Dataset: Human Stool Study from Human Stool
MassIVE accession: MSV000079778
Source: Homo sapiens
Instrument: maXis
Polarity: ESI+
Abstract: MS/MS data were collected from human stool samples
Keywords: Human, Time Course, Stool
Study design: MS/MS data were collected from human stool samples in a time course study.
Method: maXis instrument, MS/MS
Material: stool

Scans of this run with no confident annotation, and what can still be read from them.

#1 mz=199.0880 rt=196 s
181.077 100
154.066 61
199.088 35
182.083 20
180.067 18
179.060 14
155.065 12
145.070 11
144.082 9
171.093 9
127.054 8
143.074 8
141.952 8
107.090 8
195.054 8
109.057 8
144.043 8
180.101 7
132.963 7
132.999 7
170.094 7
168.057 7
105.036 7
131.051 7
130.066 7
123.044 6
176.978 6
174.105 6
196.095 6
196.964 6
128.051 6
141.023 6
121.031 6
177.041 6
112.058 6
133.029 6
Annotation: Tentative composition C12H11N2O+.
Peak formulas, by exact mass: 127.054 C10H7+ loss of C2H4N2O | 128.051 C9H6N+ loss of C3H5NO | 130.066 C9H8N+ loss of C3H3NO | 144.043 C9H6NO+ loss of C3H5N | 154.066 C11H8N+ loss of CH3NO | 181.077 C12H9N2+ loss of H2O | 199.088 C12H11N2O+ (precursor)

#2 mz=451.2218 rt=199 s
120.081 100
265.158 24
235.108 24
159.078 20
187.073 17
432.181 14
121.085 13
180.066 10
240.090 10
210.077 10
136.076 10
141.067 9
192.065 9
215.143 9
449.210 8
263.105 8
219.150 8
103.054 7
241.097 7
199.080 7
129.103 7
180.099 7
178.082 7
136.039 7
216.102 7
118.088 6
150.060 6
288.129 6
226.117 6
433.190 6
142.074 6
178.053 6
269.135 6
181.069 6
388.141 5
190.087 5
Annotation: Low-mass fragments fit 136.076 C8H10NO+, 120.081 C8H10N+, 103.054 C8H7+. Often a marker: 120.081 (phenylalanine immonium); isomers are possible. Tentative formulas, best first: C26H31N2O5+ (91% of fragment height). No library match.

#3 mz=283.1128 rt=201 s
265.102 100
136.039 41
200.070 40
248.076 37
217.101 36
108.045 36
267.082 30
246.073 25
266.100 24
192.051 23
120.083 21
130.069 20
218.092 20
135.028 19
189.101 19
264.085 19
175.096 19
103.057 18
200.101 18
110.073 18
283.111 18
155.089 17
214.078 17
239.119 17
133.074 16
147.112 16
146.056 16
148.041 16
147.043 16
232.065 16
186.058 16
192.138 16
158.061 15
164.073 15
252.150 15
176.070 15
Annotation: Losses from the precursor: H2O to 265.102, H2O + NH3 to 248.076, C3H9NO2 to 192.051. No formula scored well. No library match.

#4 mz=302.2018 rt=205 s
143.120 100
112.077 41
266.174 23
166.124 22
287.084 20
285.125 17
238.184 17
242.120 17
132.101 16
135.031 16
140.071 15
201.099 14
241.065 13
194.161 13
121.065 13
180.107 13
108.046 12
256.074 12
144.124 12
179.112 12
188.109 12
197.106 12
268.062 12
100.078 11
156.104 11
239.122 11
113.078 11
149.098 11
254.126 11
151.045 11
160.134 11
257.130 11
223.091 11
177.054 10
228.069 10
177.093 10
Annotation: Losses from the precursor: CH2O2 + H2O to 238.184. Low-mass fragments fit 166.124 C10H16NO+. No formula scored well. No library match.

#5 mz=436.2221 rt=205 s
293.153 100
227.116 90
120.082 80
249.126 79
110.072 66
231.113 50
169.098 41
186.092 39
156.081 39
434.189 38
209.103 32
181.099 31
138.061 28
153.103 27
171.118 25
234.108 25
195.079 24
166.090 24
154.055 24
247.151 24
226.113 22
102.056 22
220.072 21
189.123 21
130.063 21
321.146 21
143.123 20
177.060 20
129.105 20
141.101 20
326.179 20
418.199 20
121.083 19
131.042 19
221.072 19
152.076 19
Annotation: Low-mass fragments fit 156.081 C11H10N+, 153.103 C8H13N2O+, 102.056 C4H8NO2+. No formula scored well. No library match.

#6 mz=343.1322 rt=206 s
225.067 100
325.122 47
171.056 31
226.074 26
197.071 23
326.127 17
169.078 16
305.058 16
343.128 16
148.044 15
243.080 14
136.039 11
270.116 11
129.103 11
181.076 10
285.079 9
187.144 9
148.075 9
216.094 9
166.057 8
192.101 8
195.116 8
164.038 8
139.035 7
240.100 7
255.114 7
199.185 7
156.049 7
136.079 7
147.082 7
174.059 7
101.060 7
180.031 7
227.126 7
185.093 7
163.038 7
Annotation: Losses from the precursor: H2O to 325.122. Low-mass fragments fit 129.103 C6H13N2O+. Tentative formulas, best first: C15H23N2O5S+ (95% of fragment height). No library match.

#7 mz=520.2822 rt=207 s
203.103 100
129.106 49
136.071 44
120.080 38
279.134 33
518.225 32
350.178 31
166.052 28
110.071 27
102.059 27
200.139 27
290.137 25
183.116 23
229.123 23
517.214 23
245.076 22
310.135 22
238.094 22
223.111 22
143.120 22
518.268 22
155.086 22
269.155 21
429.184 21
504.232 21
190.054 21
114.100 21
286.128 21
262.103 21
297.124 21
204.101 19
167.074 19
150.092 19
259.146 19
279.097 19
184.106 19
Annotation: Tentative composition C25H38N5O7+. A better scan would help confirm this.
Peak formulas, by exact mass: 110.071 C5H8N3+ | 120.080 C8H10N+ | 136.071 C3H10N3O3+ | 150.092 C9H12NO+ | 155.086 C12H11+ | 183.116 C14H15+ | 184.106 C8H14N3O2+ | 200.139 C9H18N3O2+ | 203.103 C8H15N2O4+ | 204.101 C12H14NO2+ | 223.111 C16H15O+ | 229.123 C15H17O2+ | 245.076 C9H13N2O6+ | 262.103 C9H16N3O6+ | 269.155 C18H21O2+ | 279.097 C13H15N2O5+ | 279.134 C14H19N2O4+ | 290.137 C16H20NO4+ | 310.135 C9H20N5O7+

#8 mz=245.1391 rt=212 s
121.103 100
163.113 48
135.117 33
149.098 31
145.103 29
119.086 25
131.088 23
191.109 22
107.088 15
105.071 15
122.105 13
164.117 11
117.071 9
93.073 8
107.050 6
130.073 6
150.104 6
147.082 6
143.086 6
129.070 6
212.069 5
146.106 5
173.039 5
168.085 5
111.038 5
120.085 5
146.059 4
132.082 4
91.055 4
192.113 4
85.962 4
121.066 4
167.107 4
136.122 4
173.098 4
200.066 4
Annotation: Low-mass fragments fit 135.117 C10H15+. No formula scored well. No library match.

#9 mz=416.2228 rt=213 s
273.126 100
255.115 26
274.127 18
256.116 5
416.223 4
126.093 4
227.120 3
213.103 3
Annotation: Tentative composition C22H30N3O5+.
Peak formulas, by exact mass: 255.115 C20H15+ | 273.126 C20H17O+

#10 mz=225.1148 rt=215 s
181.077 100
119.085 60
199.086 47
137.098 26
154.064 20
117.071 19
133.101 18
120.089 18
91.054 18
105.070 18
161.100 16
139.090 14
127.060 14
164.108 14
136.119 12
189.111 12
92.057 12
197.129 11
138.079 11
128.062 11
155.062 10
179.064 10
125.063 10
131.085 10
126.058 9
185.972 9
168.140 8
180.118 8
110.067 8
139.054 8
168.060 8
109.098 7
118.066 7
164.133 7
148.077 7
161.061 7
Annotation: Losses from the precursor: CH2O2 + H2O to 161.100. Low-mass fragments fit 133.101 C10H13+, 119.085 C9H11+, 118.066 C8H8N+, 105.070 C8H9+, 91.054 C7H7+. Often a marker: 91.054 (benzyl or tropylium); isomers are possible. No formula scored well. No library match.

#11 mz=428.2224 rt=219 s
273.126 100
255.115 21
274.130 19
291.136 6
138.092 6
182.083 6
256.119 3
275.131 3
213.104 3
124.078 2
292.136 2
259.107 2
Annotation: Composition C23H30N3O5+; not identified further. A better scan would help confirm this.
Peak formulas, by exact mass: 138.092 C8H12NO+ | 255.115 C20H15+ | 273.126 C20H17O+

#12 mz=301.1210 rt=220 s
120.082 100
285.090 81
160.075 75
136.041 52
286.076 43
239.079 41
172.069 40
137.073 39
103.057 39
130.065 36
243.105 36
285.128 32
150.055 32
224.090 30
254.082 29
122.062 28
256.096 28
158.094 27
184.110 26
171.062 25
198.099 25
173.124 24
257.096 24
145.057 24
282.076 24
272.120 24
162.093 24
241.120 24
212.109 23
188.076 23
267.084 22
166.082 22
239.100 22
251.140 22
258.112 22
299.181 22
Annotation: Tentative composition C16H17N2O4+. A better scan would help confirm this.

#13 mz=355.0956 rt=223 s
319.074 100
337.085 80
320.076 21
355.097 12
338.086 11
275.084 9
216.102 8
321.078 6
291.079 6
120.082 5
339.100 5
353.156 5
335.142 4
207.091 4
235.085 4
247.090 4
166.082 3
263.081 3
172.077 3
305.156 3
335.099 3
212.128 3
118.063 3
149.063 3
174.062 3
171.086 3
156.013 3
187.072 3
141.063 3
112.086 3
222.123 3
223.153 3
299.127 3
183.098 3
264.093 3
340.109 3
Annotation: Tentative composition C18H15N2O6+. A better scan would help confirm this.

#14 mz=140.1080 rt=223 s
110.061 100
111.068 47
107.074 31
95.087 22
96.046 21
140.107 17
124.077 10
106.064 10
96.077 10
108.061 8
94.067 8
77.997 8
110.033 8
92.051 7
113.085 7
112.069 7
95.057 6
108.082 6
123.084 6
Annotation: Losses from the precursor: CH3NO to 95.087. Low-mass fragments fit 108.082 C7H10N+. No formula scored well. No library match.

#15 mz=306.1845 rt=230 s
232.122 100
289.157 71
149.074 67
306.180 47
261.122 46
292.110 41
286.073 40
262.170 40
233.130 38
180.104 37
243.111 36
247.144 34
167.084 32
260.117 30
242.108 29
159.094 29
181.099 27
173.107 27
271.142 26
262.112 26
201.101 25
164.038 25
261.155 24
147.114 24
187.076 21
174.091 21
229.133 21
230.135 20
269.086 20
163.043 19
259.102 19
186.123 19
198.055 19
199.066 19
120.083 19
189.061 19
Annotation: Losses from the precursor: NH3 to 289.157. Tentative formulas, best first: C13H28N3O3S+ (63% of fragment height). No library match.

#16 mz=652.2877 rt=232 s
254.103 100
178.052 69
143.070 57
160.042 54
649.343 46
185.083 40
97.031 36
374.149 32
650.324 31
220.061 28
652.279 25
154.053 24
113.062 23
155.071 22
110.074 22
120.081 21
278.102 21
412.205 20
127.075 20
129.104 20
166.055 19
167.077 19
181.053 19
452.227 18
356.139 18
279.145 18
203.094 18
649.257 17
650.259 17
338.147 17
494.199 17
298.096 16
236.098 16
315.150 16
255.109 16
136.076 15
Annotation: Low-mass fragments fit 120.081 C8H10N+. Often a marker: 120.081 (phenylalanine immonium); isomers are possible. No formula scored well. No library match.
